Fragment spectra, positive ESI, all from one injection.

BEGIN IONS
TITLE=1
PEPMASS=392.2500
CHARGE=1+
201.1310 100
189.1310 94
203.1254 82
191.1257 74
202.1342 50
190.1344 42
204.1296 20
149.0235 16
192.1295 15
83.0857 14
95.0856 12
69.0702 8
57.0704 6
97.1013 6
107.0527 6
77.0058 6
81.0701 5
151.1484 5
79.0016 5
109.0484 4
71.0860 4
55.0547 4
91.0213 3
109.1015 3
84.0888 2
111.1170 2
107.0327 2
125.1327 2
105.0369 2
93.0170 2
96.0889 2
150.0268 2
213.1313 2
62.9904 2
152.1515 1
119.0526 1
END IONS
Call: By mass alone: 151.1484 C11H19+, 97.1013 C7H13+, 95.0856 C7H11+, 83.0857 C6H11+, 81.0701 C6H9+, 69.0702 C5H9+, 57.0704 C4H9+. Observed at 2.9 min.

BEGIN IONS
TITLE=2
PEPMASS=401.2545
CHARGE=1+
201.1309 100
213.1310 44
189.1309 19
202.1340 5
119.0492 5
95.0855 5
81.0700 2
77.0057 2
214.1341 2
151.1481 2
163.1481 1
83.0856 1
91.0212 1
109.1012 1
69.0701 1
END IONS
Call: Possibly a dimer of the ion at 201.1309. Ranked ion formulas (unconfirmed): C22H41O2S2+ (91% of fragment height). Observed at 3.0 min.

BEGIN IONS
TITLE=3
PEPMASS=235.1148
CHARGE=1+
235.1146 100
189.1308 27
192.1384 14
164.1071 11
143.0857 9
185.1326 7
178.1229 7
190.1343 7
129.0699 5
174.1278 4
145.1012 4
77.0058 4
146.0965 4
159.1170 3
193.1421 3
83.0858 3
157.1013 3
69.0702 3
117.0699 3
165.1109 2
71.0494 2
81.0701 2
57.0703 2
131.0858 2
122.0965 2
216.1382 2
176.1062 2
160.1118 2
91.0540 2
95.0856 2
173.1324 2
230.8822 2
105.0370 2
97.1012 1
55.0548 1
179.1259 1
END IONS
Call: Ion formula probably C14H19OS+. This scan alone may not settle the call. Observed at 3.0 min.

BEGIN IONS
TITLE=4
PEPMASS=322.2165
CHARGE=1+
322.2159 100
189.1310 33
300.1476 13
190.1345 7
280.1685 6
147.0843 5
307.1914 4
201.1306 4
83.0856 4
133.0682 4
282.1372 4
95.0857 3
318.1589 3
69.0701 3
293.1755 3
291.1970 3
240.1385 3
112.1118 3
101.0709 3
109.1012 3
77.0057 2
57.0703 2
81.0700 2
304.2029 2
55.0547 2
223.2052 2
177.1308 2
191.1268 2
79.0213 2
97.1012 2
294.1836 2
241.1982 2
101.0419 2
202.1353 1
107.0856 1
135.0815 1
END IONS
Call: Ion formula C22H28NO+; adduct and structure open. This scan alone may not settle the call. Observed at 3.0 min.

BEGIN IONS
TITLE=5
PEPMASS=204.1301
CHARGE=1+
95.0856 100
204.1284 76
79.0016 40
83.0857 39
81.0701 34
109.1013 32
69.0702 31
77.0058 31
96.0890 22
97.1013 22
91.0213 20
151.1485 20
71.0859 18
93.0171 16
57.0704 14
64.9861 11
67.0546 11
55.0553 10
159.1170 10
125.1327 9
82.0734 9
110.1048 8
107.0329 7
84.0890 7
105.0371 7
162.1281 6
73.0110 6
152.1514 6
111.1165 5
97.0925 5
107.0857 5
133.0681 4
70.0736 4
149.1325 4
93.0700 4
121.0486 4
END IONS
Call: By mass alone: 125.1327 C9H17+. Observed at 3.0 min.

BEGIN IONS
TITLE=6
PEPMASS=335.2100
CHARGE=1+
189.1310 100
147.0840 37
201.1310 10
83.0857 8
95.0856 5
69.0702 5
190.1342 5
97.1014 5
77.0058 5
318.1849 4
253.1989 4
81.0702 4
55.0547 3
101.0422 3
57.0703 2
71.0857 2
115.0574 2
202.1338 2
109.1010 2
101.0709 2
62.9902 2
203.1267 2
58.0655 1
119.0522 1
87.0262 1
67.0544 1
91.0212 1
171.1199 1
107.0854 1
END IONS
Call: By mass alone: 95.0856 C7H11+, 83.0857 C6H11+. Observed at 3.0 min.

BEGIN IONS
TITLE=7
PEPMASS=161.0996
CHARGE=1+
161.0997 100 C8H17OS+ precursor
69.0703 58 C5H9+
77.0059 32 C2H5OS+
111.1170 9 C8H15+
62.9904 9 CH3OS+
91.0213 8 C3H7OS+
57.0704 6 C4H9+
55.0548 5 C4H7+
109.1013 5 C8H13+
83.0857 4 C6H11+
67.0546 4 C5H7+
79.0215 4 C2H7OS+
87.0264 3 C4H7S+
101.0421 3 C5H9S+
105.0369 2 C4H9OS+
73.0110 2 C3H5S+
85.1013 2
58.9955 2
70.0736 2
56.9653 2
78.9241 1
81.0702 1
97.1013 1
61.0111 1
75.0266 1
119.0527 1
105.0701 1
95.0856 1
END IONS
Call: Likely formula C8H16OS ([M+H]+, ion C8H17OS+). Observed at 3.1 min.
Ranked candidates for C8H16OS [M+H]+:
1-sulfinyloctane, CCCCCCCC=S=O 0.22
3-butyl-1-oxido-2,3,4,5-tetrahydrothiophen-1-ium, CCCCC1CC[S+]([O-])C1 0.04
2,4,6-trimethylthiane 1-oxide, CC1CC(C)S(=O)C(C)C1 0.04
something else 0.70

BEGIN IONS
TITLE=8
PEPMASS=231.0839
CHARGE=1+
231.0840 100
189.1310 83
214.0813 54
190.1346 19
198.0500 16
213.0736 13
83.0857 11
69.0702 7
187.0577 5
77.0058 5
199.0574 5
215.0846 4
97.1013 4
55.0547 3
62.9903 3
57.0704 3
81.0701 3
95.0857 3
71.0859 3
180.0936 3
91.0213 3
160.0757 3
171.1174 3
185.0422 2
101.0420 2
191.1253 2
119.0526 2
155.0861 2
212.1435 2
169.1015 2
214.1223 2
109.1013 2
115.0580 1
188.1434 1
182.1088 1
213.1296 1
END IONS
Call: Ion formula C14H15OS+; adduct and structure open. This scan alone may not settle the call. Observed at 3.1 min.

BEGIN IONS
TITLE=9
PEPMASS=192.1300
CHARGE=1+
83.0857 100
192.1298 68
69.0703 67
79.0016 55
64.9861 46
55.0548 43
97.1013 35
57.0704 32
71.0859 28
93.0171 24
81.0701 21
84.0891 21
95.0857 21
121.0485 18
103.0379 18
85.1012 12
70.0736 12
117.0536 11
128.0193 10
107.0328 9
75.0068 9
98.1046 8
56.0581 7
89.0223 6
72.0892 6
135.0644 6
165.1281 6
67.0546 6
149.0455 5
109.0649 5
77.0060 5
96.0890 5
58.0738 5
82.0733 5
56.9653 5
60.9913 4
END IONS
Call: No annotation. Observed at 3.1 min.

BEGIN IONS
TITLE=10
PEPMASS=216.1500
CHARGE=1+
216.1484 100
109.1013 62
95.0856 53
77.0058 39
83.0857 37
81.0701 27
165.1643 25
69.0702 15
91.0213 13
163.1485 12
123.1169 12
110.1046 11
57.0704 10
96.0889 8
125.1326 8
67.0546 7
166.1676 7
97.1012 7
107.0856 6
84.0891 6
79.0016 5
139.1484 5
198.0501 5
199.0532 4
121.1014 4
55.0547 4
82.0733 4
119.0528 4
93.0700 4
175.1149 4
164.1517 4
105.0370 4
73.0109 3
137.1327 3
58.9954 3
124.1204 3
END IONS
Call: Likely formula C12H22OS ([M+H]+, ion C12H23OS+). The selected precursor is its M+1 isotope peak. Observed at 3.1 min.

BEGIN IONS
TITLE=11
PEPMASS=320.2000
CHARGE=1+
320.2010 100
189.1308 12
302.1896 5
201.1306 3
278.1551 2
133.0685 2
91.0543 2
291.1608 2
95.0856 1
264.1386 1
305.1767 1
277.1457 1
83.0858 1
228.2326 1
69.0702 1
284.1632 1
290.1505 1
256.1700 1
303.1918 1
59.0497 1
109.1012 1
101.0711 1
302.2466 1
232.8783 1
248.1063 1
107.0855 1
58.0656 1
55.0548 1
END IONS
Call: Losses from the precursor: H2O to 302.1896, C4H8 to 264.1386. By mass alone: 109.1012 C8H13+, 101.0711 C4H9N2O+, 95.0856 C7H11+, 91.0543 C7H7+, 83.0858 C6H11+, 69.0702 C5H9+, 59.0497 C3H7O+. Commonly read as 91.0543 (benzyl or tropylium), though other structures fit. Observed at 3.1 min.

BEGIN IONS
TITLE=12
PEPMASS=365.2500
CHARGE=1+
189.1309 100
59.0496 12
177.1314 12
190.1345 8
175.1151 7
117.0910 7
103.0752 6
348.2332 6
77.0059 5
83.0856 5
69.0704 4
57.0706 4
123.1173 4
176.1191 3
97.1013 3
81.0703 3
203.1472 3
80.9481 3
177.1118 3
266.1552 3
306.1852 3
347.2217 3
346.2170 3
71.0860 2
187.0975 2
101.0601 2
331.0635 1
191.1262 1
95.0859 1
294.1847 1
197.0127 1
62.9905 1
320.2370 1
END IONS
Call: Ranked ion formulas (unconfirmed): C22H37O2S+ (73% of fragment height). By mass alone: 117.0910 C6H13O2+, 103.0752 C5H11O2+, 59.0496 C3H7O+. Observed at 3.1 min.

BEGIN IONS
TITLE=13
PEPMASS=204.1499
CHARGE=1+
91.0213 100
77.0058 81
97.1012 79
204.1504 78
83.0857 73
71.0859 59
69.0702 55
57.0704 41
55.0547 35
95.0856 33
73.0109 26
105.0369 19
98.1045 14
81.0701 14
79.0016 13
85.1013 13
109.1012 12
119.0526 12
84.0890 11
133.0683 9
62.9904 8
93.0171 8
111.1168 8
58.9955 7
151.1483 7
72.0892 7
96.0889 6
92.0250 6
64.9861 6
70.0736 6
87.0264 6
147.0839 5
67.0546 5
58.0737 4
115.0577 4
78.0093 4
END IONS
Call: Likely formula C11H22OS ([M+H]+, ion C11H23OS+). The selected precursor is its M+1 isotope peak. Observed at 3.1 min.

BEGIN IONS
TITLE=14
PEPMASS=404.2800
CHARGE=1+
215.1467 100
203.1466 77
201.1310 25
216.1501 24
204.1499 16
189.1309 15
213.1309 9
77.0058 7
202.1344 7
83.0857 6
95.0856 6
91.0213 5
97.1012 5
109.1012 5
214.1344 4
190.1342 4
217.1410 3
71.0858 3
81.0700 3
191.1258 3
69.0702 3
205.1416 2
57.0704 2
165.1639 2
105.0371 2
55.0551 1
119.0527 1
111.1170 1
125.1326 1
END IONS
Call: Ion formula probably C24H38NO4+. This ion alone may not settle the call. Much of the strong signal is not assigned to this ion. Observed at 3.1 min.

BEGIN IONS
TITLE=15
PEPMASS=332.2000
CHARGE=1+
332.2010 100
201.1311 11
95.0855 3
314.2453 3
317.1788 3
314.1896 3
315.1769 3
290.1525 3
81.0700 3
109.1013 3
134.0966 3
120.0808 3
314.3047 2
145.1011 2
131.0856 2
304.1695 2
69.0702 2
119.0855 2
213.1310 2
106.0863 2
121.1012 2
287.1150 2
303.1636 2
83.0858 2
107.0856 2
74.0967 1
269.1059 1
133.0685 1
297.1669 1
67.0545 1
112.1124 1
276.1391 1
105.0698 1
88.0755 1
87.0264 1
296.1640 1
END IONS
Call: Ion formula probably C23H26NO+. This scan alone may not settle the call. Observed at 3.1 min.

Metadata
Source given for the study: environmental samples
Acquired on: Q Exactive
Preparation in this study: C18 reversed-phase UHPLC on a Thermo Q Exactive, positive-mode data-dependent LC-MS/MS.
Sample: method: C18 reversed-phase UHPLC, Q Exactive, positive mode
Title: EMP 500 Metabolomics
Keywords: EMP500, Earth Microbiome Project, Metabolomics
